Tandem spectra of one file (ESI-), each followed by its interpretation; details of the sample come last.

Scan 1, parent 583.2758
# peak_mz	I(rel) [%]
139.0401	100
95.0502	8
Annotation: Ion formula probably C29H43O12-. Estimated probability 0.73. Collision energy 27.5.
Peak formulas, by exact mass: m/z 95.0502 C6H7O-; m/z 139.0401 C7H7O3-

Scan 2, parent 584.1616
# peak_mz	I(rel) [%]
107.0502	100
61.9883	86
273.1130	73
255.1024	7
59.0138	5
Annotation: Fragments with one fitting formula: 107.0502 C7H7O-. Collision energy 27.5.

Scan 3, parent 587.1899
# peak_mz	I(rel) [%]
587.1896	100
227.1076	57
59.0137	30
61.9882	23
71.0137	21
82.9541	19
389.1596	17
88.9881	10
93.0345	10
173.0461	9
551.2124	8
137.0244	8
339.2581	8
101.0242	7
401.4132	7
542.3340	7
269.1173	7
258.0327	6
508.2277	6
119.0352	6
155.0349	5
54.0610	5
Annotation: Ion formula probably C27H36ClO12-. Estimated probability 0.81. Collision energy 27.5.
Peak formulas, by exact mass: m/z 59.0137 C2H3O2-; m/z 71.0137 C3H3O2-; m/z 82.9541 ClO3-; m/z 88.9881 C2HO4-; m/z 93.0345 C6H5O-; m/z 101.0242 C4H5O3-; m/z 119.0352 C4H7O4-; m/z 137.0244 C7H5O3-; m/z 155.0349 C7H7O4-; m/z 173.0461 C7H9O5-; m/z 227.1076 C15H15O2-; m/z 551.2124 C27H35O12- loss of HCl; m/z 587.1896 C27H36ClO12- precursor

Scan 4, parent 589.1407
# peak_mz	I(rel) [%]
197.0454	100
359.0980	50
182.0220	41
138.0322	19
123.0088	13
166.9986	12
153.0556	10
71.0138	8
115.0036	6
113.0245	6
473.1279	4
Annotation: Ion formula probably C24H29O17-. Estimated probability 0.81. Collision energy 27.5.
Peak formulas, by exact mass: m/z 71.0138 C3H3O2-; m/z 113.0245 C5H5O3-; m/z 115.0036 C4H3O4-; m/z 138.0322 C7H6O3-•; m/z 153.0556 C8H9O3-; m/z 182.0220 C8H6O5-•; m/z 197.0454 C9H9O5-; m/z 359.0980 C15H19O10-

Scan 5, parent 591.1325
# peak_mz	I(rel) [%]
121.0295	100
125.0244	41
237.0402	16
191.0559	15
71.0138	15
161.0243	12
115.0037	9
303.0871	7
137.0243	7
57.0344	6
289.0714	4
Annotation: Candidate ion formulas, none certain: C21H32ClO17-, score 0.08. Fragments with one fitting formula: 125.0244 C6H5O3-, 115.0037 C4H3O4-, 71.0138 C3H3O2-, 57.0344 C3H5O-. Collision energy 27.5.

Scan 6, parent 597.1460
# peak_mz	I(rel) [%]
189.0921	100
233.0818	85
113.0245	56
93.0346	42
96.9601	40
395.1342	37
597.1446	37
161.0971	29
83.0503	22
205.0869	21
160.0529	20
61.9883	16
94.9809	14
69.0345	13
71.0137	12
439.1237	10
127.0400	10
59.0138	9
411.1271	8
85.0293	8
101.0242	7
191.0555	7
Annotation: Ion formula probably C26H29O16-. Estimated probability 0.86. Collision energy 27.5.
Peak formulas, by exact mass: m/z 59.0138 C2H3O2-; m/z 69.0345 C4H5O-; m/z 71.0137 C3H3O2-; m/z 83.0503 C5H7O-; m/z 85.0293 C4H5O2-; m/z 93.0346 C6H5O-; m/z 101.0242 C4H5O3-; m/z 113.0245 C5H5O3-; m/z 127.0400 C6H7O3-; m/z 160.0529 C10H8O2-•; m/z 161.0971 C11H13O-; m/z 189.0921 C12H13O2-; m/z 191.0555 C7H11O6-; m/z 205.0869 C12H13O3-; m/z 233.0818 C13H13O4-; m/z 395.1342 C19H23O9-; m/z 439.1237 C20H23O11- loss of C6H6O5; m/z 597.1446 C26H29O16- precursor

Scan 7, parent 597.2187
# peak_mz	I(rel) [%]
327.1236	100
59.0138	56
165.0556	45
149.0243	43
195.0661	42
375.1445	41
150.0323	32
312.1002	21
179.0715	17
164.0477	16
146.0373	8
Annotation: Tentatively Citrusin A, COc1cc(C=CCO)ccc1OC(CO)C(O)c1ccc(OC2OC(CO)C(O)C(O)C2O)c(OC)c1 or a related isomer (C26H34O12, [M+CH3COO]-). Likely class: Lignan glycosides. Estimated probability 0.53. Collision energy 27.5.
Possible structures for C26H34O12 [M+CH3COO]- (probability): Citrusin A, COc1cc(C=CCO)ccc1OC(CO)C(O)c1ccc(OC2OC(CO)C(O)C(O)C2O)c(OC)c1, p=0.53; COc1ccc(C=CCO)cc1OC(CO)C(O)c1ccc(OC2OC(CO)C(O)C(O)C2O)c(OC)c1, p=0.08; COc1cc(C(O)C(CO)Oc2ccc(C=CCOC3OC(CO)C(O)C(O)C3O)cc2OC)ccc1O, p=0.03; none of these, p=0.36
Peak formulas, by exact mass: m/z 59.0138 C2H3O2-; m/z 149.0243 C8H5O3-; m/z 150.0323 C8H6O3-•; m/z 164.0477 C9H8O3-•; m/z 165.0556 C9H9O3-; m/z 179.0715 C10H11O3-; m/z 195.0661 C10H11O4-; m/z 312.1002 C18H16O5-•; m/z 327.1236 C19H19O5-; m/z 375.1445 C20H23O7-

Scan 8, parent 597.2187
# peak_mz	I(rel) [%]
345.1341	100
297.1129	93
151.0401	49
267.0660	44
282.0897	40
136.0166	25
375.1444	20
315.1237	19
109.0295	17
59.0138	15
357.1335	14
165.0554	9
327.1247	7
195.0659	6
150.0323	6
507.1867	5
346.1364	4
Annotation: Tentatively COc1cc(C2OCC(C(O)c3ccc(OC4OC(CO)C(O)C(O)C4O)c(OC)c3)C2CO)ccc1O or a related isomer (C26H34O12, [M+CH3COO]-). Likely class: Lignan glycosides. Estimated probability 0.51. Collision energy 27.5.
Peak formulas, by exact mass: m/z 59.0138 C2H3O2-; m/z 109.0295 C6H5O2-; m/z 136.0166 C7H4O3-•; m/z 151.0401 C8H7O3-; m/z 165.0554 C9H9O3-; m/z 195.0659 C10H11O4-; m/z 267.0660 C16H11O4-; m/z 282.0897 C17H14O4-•; m/z 297.1129 C18H17O4-; m/z 315.1237 C18H19O5-; m/z 327.1247 C19H19O5-; m/z 345.1341 C19H21O6-; m/z 357.1335 C20H21O6-; m/z 375.1444 C20H23O7-; m/z 507.1867 C25H31O11- loss of C3H6O3

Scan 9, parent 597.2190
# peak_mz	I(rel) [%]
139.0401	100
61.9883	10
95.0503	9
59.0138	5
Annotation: Ion formula probably C28H37O14-. Estimated probability 0.68. Collision energy 27.5.
Peak formulas, by exact mass: m/z 59.0138 C2H3O2-; m/z 95.0503 C6H7O-; m/z 139.0401 C7H7O3-

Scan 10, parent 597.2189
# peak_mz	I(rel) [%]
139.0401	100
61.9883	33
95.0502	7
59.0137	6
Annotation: Ion formula probably C28H37O14-. Estimated probability 0.68. Collision energy 27.5.
Peak formulas, by exact mass: m/z 59.0137 C2H3O2-; m/z 95.0502 C6H7O-; m/z 139.0401 C7H7O3-

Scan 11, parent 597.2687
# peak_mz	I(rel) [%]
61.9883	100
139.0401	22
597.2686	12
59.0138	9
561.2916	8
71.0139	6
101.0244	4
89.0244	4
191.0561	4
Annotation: Fragments with one fitting formula: 139.0401 C7H7O3-, 71.0139 C3H3O2-, 59.0138 C2H3O2-. Collision energy 27.5.

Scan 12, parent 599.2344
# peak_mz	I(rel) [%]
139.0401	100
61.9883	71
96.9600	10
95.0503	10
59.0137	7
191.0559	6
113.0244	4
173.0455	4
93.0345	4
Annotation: Ion formula probably C28H39O14-. Estimated probability 0.58. Collision energy 27.5.
Peak formulas, by exact mass: m/z 59.0137 C2H3O2-; m/z 93.0345 C6H5O-; m/z 95.0503 C6H7O-; m/z 113.0244 C5H5O3-; m/z 139.0401 C7H7O3-; m/z 173.0455 C7H9O5-; m/z 191.0559 C7H11O6-

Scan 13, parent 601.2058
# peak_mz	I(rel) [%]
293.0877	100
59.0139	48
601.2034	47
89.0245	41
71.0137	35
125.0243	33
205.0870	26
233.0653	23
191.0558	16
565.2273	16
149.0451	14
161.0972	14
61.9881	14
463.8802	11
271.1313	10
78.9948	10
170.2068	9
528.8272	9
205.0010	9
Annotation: Ion formula probably C28H38ClO12-. Estimated probability 0.81. Collision energy 27.5.
Peak formulas, by exact mass: m/z 59.0139 C2H3O2-; m/z 71.0137 C3H3O2-; m/z 78.9948 C2H4ClO-; m/z 89.0245 C3H5O3-; m/z 125.0243 C6H5O3-; m/z 149.0451 C5H9O5-; m/z 161.0972 C11H13O-; m/z 191.0558 C7H11O6-; m/z 205.0870 C12H13O3-; m/z 271.1313 C11H24ClO5-; m/z 293.0877 C11H17O9-; m/z 565.2273 C28H37O12- loss of HCl; m/z 601.2034 C28H38ClO12- precursor

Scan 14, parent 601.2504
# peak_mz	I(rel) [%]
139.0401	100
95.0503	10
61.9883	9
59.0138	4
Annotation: Ion formula probably C28H41O14-. Estimated probability 0.68. Collision energy 27.5.
Peak formulas, by exact mass: m/z 59.0138 C2H3O2-; m/z 95.0503 C6H7O-; m/z 139.0401 C7H7O3-

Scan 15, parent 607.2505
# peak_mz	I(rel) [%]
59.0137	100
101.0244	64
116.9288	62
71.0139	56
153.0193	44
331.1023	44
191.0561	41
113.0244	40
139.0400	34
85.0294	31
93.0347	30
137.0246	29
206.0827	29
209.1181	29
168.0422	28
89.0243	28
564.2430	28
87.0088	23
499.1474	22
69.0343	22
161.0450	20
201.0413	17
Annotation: Fragments with one fitting formula: 139.0400 C7H7O3-, 113.0244 C5H5O3-, 101.0244 C4H5O3-, 93.0347 C6H5O-, 89.0243 C3H5O3-, 87.0088 C3H3O3-, 85.0294 C4H5O2-, 71.0139 C3H3O2-, 69.0343 C4H5O-, 59.0137 C2H3O2-. Collision energy 27.5.

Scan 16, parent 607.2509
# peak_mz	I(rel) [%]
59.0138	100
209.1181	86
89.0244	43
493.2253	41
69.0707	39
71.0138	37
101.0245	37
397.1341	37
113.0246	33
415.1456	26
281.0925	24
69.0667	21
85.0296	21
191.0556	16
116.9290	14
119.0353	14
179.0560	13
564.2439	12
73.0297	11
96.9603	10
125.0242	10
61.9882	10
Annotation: Precursor loses HNCO to 564.2439. Fragments with one fitting formula: 125.0242 C6H5O3-, 119.0353 C4H7O4-, 113.0246 C5H5O3-, 101.0245 C4H5O3-, 89.0244 C3H5O3-, 85.0296 C4H5O2-, 73.0297 C3H5O2-, 71.0138 C3H3O2-, 69.0707 C5H9-, 59.0138 C2H3O2-. Collision energy 27.5.

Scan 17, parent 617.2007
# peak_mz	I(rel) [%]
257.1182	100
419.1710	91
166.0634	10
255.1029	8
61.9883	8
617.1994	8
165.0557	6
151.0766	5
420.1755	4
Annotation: Ion formula probably C28H38ClO13-. Estimated probability 0.83. Collision energy 27.5.
Peak formulas, by exact mass: m/z 151.0766 C9H11O2-; m/z 165.0557 C9H9O3-; m/z 255.1029 C16H15O3-; m/z 257.1182 C16H17O3-; m/z 419.1710 C22H27O8- loss of C6H11ClO5; m/z 617.1994 C28H38ClO13- precursor

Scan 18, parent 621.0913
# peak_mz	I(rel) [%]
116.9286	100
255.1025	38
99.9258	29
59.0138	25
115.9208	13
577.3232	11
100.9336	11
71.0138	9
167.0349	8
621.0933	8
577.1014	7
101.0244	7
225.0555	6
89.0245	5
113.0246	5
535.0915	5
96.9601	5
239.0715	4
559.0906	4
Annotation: Fragments with one fitting formula: 101.0244 C4H5O3-, 89.0245 C3H5O3-, 71.0138 C3H3O2-, 59.0138 C2H3O2-. Collision energy 27.5.

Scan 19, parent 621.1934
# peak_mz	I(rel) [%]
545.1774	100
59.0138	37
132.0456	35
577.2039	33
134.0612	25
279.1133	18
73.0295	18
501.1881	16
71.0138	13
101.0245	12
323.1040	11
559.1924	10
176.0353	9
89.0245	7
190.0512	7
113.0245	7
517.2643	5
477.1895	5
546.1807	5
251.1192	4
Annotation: Candidate ion formulas, none certain: C28H33N2O14-, score 0.58. If right, neutral C28H34N2O14, [M-H]-. If C28H33N2O14-: peaks explained: 577.2039 C27H33N2O12-, 559.1924 C27H31N2O11-, 545.1774 C26H29N2O11-, 501.1881 C25H29N2O9-, 477.1895 C23H29N2O9-, 323.1040 C18H15N2O4-, 279.1133 C17H15N2O2-, 251.1192 C16H15N2O-, 190.0512 C10H8NO3-, 176.0353 C9H6NO3-, 134.0612 C8H8NO-, 132.0456 C8H6NO-, 113.0245 C5H5O3-, 101.0245 C4H5O3-, 89.0245 C3H5O3-, 73.0295 C3H5O2-, 71.0138 C3H3O2-, 59.0138 C2H3O2-. Precursor loses CO2 to 577.2039. Collision energy 27.5.

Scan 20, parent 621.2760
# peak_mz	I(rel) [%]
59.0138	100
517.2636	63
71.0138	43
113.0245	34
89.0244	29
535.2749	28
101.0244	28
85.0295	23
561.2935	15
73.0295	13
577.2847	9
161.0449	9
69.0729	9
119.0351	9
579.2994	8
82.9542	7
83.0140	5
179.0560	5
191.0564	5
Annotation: C28H45O15-; most likely C28H46O15 as [M-H]-. No structure assigned. Estimated probability 0.75. Collision energy 27.5.
Peak formulas, by exact mass: m/z 59.0138 C2H3O2-; m/z 71.0138 C3H3O2-; m/z 73.0295 C3H5O2-; m/z 83.0140 C4H3O2-; m/z 85.0295 C4H5O2-; m/z 89.0244 C3H5O3-; m/z 101.0244 C4H5O3-; m/z 113.0245 C5H5O3-; m/z 119.0351 C4H7O4-; m/z 161.0449 C6H9O5-; m/z 179.0560 C6H11O6-; m/z 191.0564 C7H11O6-; m/z 535.2749 C25H43O12- loss of C3H2O3; m/z 577.2847 C27H45O13- loss of CO2

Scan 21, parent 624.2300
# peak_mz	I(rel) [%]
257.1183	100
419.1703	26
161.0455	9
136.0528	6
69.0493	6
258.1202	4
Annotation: Ion formula probably C29H38NO14-. Estimated probability 0.63. Collision energy 27.5.
Peak formulas, by exact mass: m/z 161.0455 C6H9O5-; m/z 257.1183 C16H17O3-; m/z 419.1703 C22H27O8-

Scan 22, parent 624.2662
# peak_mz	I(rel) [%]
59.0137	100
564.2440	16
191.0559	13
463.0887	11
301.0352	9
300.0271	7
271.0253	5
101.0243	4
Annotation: Ion formula probably C30H42NO13-. Estimated probability 0.80. Collision energy 27.5.
Peak formulas, by exact mass: m/z 59.0137 C2H3O2-; m/z 101.0243 C4H5O3-; m/z 191.0559 C7H11O6-; m/z 301.0352 C15H9O7-; m/z 564.2440 C28H38NO11- loss of C2H4O2

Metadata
Species named by the depositors: Stemona japonica
Acquired on: Q Exactive
Title: Reference metabolome of Stemona japonica, several tissues, redundant spectra removed
